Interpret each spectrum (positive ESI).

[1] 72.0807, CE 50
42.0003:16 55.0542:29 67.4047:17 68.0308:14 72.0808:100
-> The ion is C4H10N+. Observed at 1133 s.

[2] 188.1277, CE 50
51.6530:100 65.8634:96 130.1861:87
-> The ion is C9H18NO3+. A better scan would help confirm this. Some main peaks are unassigned, so the spectrum may be mixed. Observed at 1132 s.

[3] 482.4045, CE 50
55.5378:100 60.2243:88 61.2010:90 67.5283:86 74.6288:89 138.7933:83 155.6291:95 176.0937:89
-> Ion formula probably C25H56NO7+. A better scan would help confirm this. Some main peaks are unassigned, so the spectrum may be mixed. Observed at 1133 s.

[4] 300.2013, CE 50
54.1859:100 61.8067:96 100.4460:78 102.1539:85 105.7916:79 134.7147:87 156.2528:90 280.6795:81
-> The ion is C12H30NO7+. A better scan would help confirm this. Some main peaks are unassigned, so the spectrum may be mixed. Observed at 1134 s.

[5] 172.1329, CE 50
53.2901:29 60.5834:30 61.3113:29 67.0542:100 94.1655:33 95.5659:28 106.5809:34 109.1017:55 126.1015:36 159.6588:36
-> The ion is C9H18NO2+. Some main peaks are unassigned, so the spectrum may be mixed. Observed at 1131 s.

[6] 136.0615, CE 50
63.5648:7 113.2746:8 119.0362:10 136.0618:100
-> The ion is C5H6N5+. A better scan would help confirm this. Observed at 1134 s.

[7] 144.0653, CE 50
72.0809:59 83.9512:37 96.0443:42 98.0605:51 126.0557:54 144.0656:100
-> Likely formula C6H9NO3 ([M+H]+, ion C6H10NO3+). (p = 0.74). Observed at 1132 s.
Candidates for C6H9NO3 [M+H]+, with the chance of each: 5,6-dimethylmorpholine-2,3-dione, CC1NC(=O)C(=O)OC1C 0.28; 3-amino-2-(2-hydroxyethyl)-2H-furan-5-one, NC1=CC(=O)OC1CCO 0.03; other 0.69
Peak formulas, by exact mass: 144.0656: C6H10NO3+ (precursor); 126.0557: C6H8NO2+ (H2O lost); 98.0605: C5H8NO+ (CH2O2 lost); 96.0443: C5H6NO+ (CH4O2 lost); 72.0809: C4H10N+ (C2O3 lost)

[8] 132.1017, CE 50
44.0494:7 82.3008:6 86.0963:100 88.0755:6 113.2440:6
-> Likely formula C6H13NO2 ([M+H]+, ion C6H14NO2+). Likely class: Carboxylic acids and derivatives. (p = 0.84). Observed at 1134 s.
Candidates for C6H13NO2 [M+H]+, with the chance of each: Leucine, CC(C)CC(N)C(=O)O 0.30; Isoleucine, CCC(C)C(N)C(=O)O 0.04; other 0.66
Peak formulas, by exact mass: 88.0755: C4H10NO+ (C2H4O lost); 86.0963: C5H12N+ (CH2O2 lost); 44.0494: C2H6N+ (C4H8O2 lost)

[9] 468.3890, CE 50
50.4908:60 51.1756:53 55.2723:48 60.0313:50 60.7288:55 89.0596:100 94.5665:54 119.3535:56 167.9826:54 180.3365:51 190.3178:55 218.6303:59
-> Ion formula probably C24H54NO7+. A better scan would help confirm this. Some main peaks are unassigned, so the spectrum may be mixed. Observed at 1131 s.

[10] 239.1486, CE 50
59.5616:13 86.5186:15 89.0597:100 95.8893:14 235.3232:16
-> Tentatively pentaethylene glycol, OCCOCCOCCOCCOCCO (C10H22O6, [M+H]+). A better scan would help confirm this. (p = 0.55). Observed at 1134 s.
Candidates for C10H22O6 [M+H]+, with the chance of each: pentaethylene glycol, OCCOCCOCCOCCOCCO 0.55; other 0.45
Peak formulas, by exact mass: 89.0597: C4H9O2+

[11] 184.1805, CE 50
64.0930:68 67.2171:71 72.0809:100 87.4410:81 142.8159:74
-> Ion formula probably C10H22N3+. Some main peaks are unassigned, so the spectrum may be mixed. Observed at 1134 s.

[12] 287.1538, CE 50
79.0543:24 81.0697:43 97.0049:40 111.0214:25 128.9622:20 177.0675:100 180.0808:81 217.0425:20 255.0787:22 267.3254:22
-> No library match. No confident formula. Low-mass fragments fit 81.0697 C6H9+, 79.0543 C6H7+. The spectrum may be mixed. Observed at 1132 s.

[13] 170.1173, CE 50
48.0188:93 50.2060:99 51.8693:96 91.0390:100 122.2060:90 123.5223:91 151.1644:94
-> The ion is C9H16NO2+. Some main peaks are unassigned, so the spectrum may be mixed. Observed at 1132 s.

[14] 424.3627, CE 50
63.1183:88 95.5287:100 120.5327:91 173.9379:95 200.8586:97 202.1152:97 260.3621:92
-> Ion formula probably C22H50NO6+. A better scan would help confirm this. Some main peaks are unassigned, so the spectrum may be mixed. Observed at 1131 s.

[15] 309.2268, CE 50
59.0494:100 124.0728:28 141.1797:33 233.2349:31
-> The ion is C15H33O6+. A better scan would help confirm this. (p = 0.91). Observed at 1131 s.
Candidates for C15H32O6 [M+H]+, with the chance of each: PPG (5), CC(O)COC(C)COC(C)COC(C)COC(C)CO 0.12; other 0.88
Peak formulas, by exact mass: 59.0494: C3H7O+

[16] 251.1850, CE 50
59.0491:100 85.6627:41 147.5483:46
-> Tentatively Tetrapropylene glycol, CC(O)COC(C)COC(C)COC(C)CO (C12H26O5, [M+H]+). Likely class: Organooxygen compounds. A better scan would help confirm this. (p = 0.66). Observed at 1134 s.
Candidates for C12H26O5 [M+H]+, with the chance of each: Tetrapropylene glycol, CC(O)COC(C)COC(C)COC(C)CO 0.66; CC(O)COC(C)COCC(C)OCC(C)O 0.03; other 0.31
Peak formulas, by exact mass: 59.0491: C3H7O+

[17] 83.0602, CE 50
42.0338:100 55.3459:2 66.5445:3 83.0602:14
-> The ion is C4H7N2+. A better scan would help confirm this. (p = 0.97). Observed at 1134 s.
Peak formulas, by exact mass: 83.0602: C4H7N2+ (precursor); 42.0338: C2H4N+ (C2H3N lost)

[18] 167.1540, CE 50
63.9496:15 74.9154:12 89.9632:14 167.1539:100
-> Ion formula probably C10H19N2+. Observed at 1132 s.

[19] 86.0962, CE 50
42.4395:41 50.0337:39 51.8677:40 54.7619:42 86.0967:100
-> The ion is C5H12N+. A better scan would help confirm this. Some main peaks are unassigned, so the spectrum may be mixed. Observed at 1132 s.

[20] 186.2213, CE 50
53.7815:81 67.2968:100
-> The ion is C12H28N+. A better scan would help confirm this. Some main peaks are unassigned, so the spectrum may be mixed. Observed at 1132 s.

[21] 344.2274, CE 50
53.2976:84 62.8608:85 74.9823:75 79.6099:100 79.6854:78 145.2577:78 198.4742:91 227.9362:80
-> Ion formula probably C14H34NO8+. A better scan would help confirm this. Some main peaks are unassigned, so the spectrum may be mixed. Observed at 1131 s.

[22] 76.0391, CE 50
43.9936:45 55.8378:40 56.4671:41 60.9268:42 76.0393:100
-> Ion formula probably C2H6NO2+. A better scan would help confirm this. Some main peaks are unassigned, so the spectrum may be mixed. Observed at 1134 s.

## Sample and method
Instrument: Thermo Orbitrap Exploris 240
Run type: pooled QC
Run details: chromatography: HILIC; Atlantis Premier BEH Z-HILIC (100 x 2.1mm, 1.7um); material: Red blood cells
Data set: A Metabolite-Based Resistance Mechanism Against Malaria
